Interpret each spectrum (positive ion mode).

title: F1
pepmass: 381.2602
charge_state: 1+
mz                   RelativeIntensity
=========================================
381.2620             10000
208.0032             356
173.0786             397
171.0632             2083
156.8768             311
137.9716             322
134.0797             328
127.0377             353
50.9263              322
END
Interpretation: Ion formula probably C20H38NaO5+. A better scan would help confirm this. RT 315 s.
Annotated peaks: 127.0377 = C4H8NaO3+ | 171.0632 = C6H12NaO4+ | 173.0786 = C6H14NaO4+ | 381.2620 = precursor

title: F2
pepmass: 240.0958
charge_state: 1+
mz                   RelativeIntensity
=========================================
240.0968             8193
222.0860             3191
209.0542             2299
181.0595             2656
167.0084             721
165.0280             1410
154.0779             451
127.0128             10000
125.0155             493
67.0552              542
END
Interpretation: Ion formula probably C13H17ClNO+. What was isolated is the M+2 isotope of that ion. RT 318 s.

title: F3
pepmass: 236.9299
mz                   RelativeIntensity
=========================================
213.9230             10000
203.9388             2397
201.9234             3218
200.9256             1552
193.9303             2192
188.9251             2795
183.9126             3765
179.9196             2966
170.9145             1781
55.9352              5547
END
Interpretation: Likely inorganic or metal-containing ion. RT 412 s.

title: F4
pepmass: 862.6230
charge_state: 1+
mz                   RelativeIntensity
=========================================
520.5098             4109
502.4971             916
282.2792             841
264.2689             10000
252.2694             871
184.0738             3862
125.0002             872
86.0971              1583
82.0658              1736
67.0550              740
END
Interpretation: Low-mass fragments fit 86.0971 C5H12N+, 82.0658 C5H8N+, 67.0550 C5H7+. No confident formula. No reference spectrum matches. RT 215 s.

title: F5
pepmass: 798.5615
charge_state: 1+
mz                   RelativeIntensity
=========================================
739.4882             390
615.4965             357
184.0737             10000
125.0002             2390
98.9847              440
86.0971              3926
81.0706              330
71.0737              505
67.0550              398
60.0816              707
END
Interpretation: Ion formula probably C42H82NNaO9P+. Class: Glycerophospholipids. Another ion of the same compound would help confirm this. RT 202 s.
Annotated peaks: 60.0816 = C3H10N+ | 86.0971 = C5H12N+

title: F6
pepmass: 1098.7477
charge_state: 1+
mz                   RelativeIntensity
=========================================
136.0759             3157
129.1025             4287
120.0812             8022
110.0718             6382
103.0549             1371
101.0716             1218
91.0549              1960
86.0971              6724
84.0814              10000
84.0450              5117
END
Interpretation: Low-mass fragments fit 120.0812 C8H10N+, 110.0718 C5H8N3+, 103.0549 C8H7+, 101.0716 C4H9N2O+, 91.0549 C7H7+, 86.0971 C5H12N+, 84.0814 C5H10N+, 84.0450 C4H6NO+. Commonly read as 120.0812 (phenylalanine immonium), 110.0718 (histidine immonium), 91.0549 (benzyl or tropylium), though other structures fit. No confident formula. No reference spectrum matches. RT 364 s.

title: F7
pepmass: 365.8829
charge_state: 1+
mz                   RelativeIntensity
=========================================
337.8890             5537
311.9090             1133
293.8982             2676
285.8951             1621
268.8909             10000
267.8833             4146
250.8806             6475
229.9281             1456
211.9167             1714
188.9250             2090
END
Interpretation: Likely inorganic or metal-containing ion. RT 419 s.

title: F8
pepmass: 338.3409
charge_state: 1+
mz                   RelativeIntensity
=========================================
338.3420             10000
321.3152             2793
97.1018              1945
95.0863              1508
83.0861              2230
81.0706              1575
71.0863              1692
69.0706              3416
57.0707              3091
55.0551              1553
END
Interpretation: Ion C22H44NO+, likely [M+H]+ of C22H43NO; structure open. A better scan would help confirm this. RT 324 s.
Annotated peaks: 55.0551 = C4H7+ | 57.0707 = C4H9+ | 69.0706 = C5H9+ | 71.0863 = C5H11+ | 81.0706 = C6H9+ | 83.0861 = C6H11+ | 95.0863 = C7H11+ | 97.1018 = C7H13+ | 338.3420 = precursor

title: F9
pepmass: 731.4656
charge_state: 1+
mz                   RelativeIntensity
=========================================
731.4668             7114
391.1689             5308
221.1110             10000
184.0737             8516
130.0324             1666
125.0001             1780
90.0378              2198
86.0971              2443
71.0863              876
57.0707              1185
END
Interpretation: Low-mass fragments fit 86.0971 C5H12N+, 71.0863 C5H11+, 57.0707 C4H9+. No confident formula. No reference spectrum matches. RT 192 s.

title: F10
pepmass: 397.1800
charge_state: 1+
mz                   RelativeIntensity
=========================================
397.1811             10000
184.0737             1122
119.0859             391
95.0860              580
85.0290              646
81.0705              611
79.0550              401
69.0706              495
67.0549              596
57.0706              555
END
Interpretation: Low-mass fragments fit 119.0859 C9H11+, 95.0860 C7H11+, 85.0290 C4H5O2+, 81.0705 C6H9+, 79.0550 C6H7+, 69.0706 C5H9+, 67.0549 C5H7+, 57.0706 C4H9+. No confident formula. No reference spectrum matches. RT 174 s.

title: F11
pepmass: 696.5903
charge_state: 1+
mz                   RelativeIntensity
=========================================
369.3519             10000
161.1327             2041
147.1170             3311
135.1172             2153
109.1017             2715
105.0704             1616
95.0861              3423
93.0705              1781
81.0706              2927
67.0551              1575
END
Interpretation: Ion C45H78NO4+, likely [M+NH4]+ of C45H74O4; structure open. RT 213 s.
Annotated peaks: 67.0551 = C5H7+ | 81.0706 = C6H9+ | 93.0705 = C7H9+ | 95.0861 = C7H11+ | 105.0704 = C8H9+ | 109.1017 = C8H13+ | 135.1172 = C10H15+ | 147.1170 = C11H15+ | 161.1327 = C12H17+ | 369.3519 = C27H45+

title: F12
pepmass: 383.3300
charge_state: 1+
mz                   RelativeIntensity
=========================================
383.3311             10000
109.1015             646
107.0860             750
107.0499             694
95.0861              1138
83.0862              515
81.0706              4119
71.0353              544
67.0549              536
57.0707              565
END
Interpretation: Tentatively 3,5-cholestadien-7-one, CC(C)CCCC(C)C1CCC2C3C(=O)C=C4C=CCCC4(C)C3CCC12C or a related isomer (C27H42O, [M+H]+). RT 281 s.
Annotated peaks: 57.0707 = C4H9+ | 67.0549 = C5H7+ | 81.0706 = C6H9+ | 83.0862 = C6H11+ | 95.0861 = C7H11+ | 107.0499 = C7H7O+ | 107.0860 = C8H11+ | 109.1015 = C8H13+ | 383.3311 = precursor
Possible structures for C27H42O [M+H]+ (probability): 0.23 3,5-cholestadien-7-one, CC(C)CCCC(C)C1CCC2C3C(=O)C=C4C=CCCC4(C)C3CCC12C | 0.20 CC(C)CCCC(C)C1CCC2C3=CC=C4CC(=O)CCC4(C)C3CCC21C | 0.06 CC(C)CCCC(C)C1CCC2C3=CC(=O)C4CC=CCC4(C)C3CCC21C | 0.51 none of these

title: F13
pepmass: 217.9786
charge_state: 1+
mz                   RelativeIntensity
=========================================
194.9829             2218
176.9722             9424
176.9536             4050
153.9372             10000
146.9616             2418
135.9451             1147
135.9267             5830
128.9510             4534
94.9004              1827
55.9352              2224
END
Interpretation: Likely inorganic or metal-containing ion. RT 354 s.

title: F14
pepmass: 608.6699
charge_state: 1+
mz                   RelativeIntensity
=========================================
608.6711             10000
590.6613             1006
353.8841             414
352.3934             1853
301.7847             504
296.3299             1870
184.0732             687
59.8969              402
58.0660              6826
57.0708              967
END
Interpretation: Candidate ion formulas, none certain: C41H86NO+, score 0.74. The first would be C41H85NO as [M+H]+. If C41H86NO+: main product ions: 590.6613 C41H84N+, 58.0660 C3H8N+, 57.0708 C4H9+. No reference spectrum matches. RT 288 s.

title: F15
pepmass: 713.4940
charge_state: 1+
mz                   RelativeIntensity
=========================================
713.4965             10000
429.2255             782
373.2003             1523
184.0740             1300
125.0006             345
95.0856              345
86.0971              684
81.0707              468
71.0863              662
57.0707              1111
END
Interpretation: Low-mass fragments fit 95.0856 C7H11+, 86.0971 C5H12N+, 81.0707 C6H9+, 71.0863 C5H11+, 57.0707 C4H9+. No confident formula. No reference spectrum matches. RT 226 s.

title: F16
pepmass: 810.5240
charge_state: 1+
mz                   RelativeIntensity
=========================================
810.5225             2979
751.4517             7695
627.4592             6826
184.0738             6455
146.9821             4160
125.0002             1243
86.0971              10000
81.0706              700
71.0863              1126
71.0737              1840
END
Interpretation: Probably PS 36:2, C42H78NO10P, as [M+Na]+. Another ion of the same compound would help confirm this. RT 201 s.
Annotated peaks: 71.0863 = C5H11+ | 81.0706 = C6H9+ | 86.0971 = C5H12N+ | 146.9821 = C2H5NaO4P+ | 627.4592 = C39H64O4P+ | 810.5225 = precursor

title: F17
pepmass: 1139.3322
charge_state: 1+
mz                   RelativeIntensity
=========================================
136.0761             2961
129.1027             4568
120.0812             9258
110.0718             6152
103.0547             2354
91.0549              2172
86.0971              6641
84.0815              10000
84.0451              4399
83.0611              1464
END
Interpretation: Low-mass fragments fit 136.0761 C8H10NO+, 129.1027 C6H13N2O+, 120.0812 C8H10N+, 110.0718 C5H8N3+, 103.0547 C8H7+, 91.0549 C7H7+, 86.0971 C5H12N+, 84.0815 C5H10N+, 84.0451 C4H6NO+, 83.0611 C4H7N2+. Commonly read as 136.0761 (tyrosine immonium), 120.0812 (phenylalanine immonium), 110.0718 (histidine immonium), though other structures fit. No confident formula. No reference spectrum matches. RT 361 s.

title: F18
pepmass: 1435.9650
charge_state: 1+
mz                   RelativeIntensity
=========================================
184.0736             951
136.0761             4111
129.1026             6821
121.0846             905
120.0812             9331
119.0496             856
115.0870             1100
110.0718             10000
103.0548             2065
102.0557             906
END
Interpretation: Low-mass fragments fit 136.0761 C8H10NO+, 129.1026 C6H13N2O+, 120.0812 C8H10N+, 115.0870 C5H11N2O+, 110.0718 C5H8N3+, 103.0548 C8H7+, 102.0557 C4H8NO2+. Commonly read as 136.0761 (tyrosine immonium), 120.0812 (phenylalanine immonium), 110.0718 (histidine immonium), though other structures fit. No confident formula. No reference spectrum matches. RT 358 s.

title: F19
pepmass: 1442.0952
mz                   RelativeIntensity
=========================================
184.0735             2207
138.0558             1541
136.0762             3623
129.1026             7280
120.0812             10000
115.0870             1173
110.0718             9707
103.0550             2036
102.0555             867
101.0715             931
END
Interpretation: Low-mass fragments fit 138.0558 C7H8NO2+, 136.0762 C8H10NO+, 129.1026 C6H13N2O+, 120.0812 C8H10N+, 115.0870 C5H11N2O+, 110.0718 C5H8N3+, 103.0550 C8H7+, 102.0555 C4H8NO2+, 101.0715 C4H9N2O+. Commonly read as 136.0762 (tyrosine immonium), 120.0812 (phenylalanine immonium), 110.0718 (histidine immonium), though other structures fit. No confident formula. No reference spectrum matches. RT 167 s.

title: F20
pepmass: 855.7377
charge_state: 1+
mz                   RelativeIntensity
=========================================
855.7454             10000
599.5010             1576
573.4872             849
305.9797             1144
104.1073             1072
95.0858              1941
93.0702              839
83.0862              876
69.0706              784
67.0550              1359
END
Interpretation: Tentatively the lipid HexCer 44:2;O2 (C50H95NO8, [M+NH4]+). A better scan would help confirm this. RT 294 s.
Annotated peaks: 67.0550 = C5H7+ | 69.0706 = C5H9+ | 83.0862 = C6H11+ | 93.0702 = C7H9+ | 95.0858 = C7H11+ | 104.1073 = C5H14NO+ | 573.4872 = C32H65N2O6+ | 599.5010 = C34H67N2O6+ | 855.7454 = precursor

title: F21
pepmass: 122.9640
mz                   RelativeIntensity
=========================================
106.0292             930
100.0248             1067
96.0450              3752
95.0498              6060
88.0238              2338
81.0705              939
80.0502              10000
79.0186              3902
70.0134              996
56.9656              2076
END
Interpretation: No confident formula. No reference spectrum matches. RT 361 s.

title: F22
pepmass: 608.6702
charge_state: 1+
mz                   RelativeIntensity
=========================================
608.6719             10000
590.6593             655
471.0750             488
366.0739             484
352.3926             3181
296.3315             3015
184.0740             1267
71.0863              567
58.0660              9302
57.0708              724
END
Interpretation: Low-mass fragments fit 71.0863 C5H11+, 58.0660 C3H8N+. No confident formula. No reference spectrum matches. RT 265 s.

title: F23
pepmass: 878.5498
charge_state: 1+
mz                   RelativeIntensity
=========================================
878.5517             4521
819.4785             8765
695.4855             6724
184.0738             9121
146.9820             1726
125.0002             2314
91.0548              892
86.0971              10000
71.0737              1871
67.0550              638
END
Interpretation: Low-mass fragments fit 91.0548 C7H7+, 86.0971 C5H12N+, 67.0550 C5H7+. No confident formula. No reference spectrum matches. RT 203 s.

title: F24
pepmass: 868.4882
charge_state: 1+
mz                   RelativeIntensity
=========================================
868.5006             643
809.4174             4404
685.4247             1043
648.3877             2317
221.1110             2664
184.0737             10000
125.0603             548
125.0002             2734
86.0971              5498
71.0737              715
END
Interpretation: Precursor loses C3H9N to 809.4174. Low-mass fragments fit 125.0603 C7H9O2+, 86.0971 C5H12N+. No confident formula. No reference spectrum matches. RT 176 s.

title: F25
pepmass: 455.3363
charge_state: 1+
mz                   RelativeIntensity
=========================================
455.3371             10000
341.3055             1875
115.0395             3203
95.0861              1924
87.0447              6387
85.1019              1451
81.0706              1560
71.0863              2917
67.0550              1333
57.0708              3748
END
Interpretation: Ion formula probably C26H47O6+. RT 202 s.
Annotated peaks: 57.0708 = C4H9+ | 67.0550 = C5H7+ | 71.0863 = C5H11+ | 81.0706 = C6H9+ | 85.1019 = C6H13+ | 87.0447 = C4H7O2+ | 95.0861 = C7H11+ | 115.0395 = C5H7O3+ | 341.3055 = C21H41O3+ | 455.3371 = precursor

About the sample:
Organism or sample type: Mus musculus
Mass spectrometer: Q Exactive Plus
Preparation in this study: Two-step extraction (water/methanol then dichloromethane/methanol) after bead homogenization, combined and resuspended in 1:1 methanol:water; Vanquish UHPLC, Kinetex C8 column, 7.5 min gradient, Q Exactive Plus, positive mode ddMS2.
Material: lung tissue
Treatment: influenza A virus infection
Extract: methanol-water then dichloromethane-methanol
Health: influenza
Latitude and longitude as deposited: 35.19 N, 97.44 W
Method: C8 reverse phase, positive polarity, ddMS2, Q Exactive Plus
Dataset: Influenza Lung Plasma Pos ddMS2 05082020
